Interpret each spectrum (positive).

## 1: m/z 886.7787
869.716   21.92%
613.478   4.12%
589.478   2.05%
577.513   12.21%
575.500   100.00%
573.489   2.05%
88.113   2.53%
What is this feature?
No formula scored well. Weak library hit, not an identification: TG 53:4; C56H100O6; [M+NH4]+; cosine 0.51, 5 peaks. Retention time: 9.7 min.

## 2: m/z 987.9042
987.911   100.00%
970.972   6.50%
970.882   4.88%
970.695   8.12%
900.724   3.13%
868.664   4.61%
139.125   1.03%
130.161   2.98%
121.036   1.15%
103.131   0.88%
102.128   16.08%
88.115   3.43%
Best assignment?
Tentative composition C63H120NO6+. The selected precursor is its M+1 isotope peak. Retention time: 10.8 min.

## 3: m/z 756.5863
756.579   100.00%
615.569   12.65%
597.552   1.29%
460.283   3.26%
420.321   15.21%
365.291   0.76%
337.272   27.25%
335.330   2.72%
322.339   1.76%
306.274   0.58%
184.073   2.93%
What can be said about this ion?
Mass differences fit C2H8NO4P to 615.569. Ranked ion formulas (unconfirmed): C43H83NO7P+, score 0.74. The first would be C43H82NO7P as [M+H]+. Under C43H83NO7P+: assigned ions: 615.569 C41H75O3+, 460.283 C23H43NO6P+, 420.321 C22H47NO4P+, 337.272 C21H37O3+, 335.330 C23H43O+, 184.073 C5H15NO4P+. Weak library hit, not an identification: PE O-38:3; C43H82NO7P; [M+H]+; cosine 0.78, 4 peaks. Retention time: 8.0 min.

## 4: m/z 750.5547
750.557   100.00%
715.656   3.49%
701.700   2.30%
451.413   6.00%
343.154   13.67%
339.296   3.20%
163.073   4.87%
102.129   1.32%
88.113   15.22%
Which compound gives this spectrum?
Low-mass fragments fit 102.129 C6H16N+, 88.113 C5H14N+. No formula scored well. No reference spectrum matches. Retention time: 9.8 min.

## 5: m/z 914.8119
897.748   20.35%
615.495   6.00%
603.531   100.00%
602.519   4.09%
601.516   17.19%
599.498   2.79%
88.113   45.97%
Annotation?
Tentative composition C58H108NO6+. The call may need more than this one scan. Confidence 0.65. Retention time: 9.9 min.
Peak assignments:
- 601.516 = C39H69O4+
- 603.531 = C39H71O4+
- 615.495 = C39H67O5+

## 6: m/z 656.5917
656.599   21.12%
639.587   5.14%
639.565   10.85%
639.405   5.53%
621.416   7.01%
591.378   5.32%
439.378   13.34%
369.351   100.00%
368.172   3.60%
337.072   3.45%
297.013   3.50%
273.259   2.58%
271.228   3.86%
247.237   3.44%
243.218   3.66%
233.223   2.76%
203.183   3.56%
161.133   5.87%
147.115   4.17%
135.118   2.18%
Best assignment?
Mass differences fit NH3 to 639.565. Low-mass fragments fit 161.133 C12H17+. No formula scored well. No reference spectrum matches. Retention time: 9.5 min.

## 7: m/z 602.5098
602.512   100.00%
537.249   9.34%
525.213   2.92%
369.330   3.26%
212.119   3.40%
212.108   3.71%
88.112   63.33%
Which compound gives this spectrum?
Low-mass fragments fit 88.112 C5H14N+. Ranked ion formulas (unconfirmed): C38H68NO4+, score 0.21. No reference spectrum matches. Retention time: 11.1 min.

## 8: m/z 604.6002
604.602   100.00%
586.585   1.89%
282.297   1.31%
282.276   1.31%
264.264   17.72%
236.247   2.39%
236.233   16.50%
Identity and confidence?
Ion formula C40H78NO2+; adduct and structure open. This scan alone may not settle the call. Retention time: 8.5 min.

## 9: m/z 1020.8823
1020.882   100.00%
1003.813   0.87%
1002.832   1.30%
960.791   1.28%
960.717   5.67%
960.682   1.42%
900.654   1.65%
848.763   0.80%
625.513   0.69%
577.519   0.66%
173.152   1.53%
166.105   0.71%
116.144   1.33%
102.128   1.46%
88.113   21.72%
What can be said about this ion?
Low-mass fragments fit 102.128 C6H16N+, 88.113 C5H14N+. No formula scored well. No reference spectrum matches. Retention time: 10.4 min.

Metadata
Sample origin: Homo sapiens
Material: plasma
Clinical group: Coats disease
Data set: Metabolomics Workbench ST000669 - GNPS - Characterization of Retinal Exudates in Coats Disease - lipid profile
Repository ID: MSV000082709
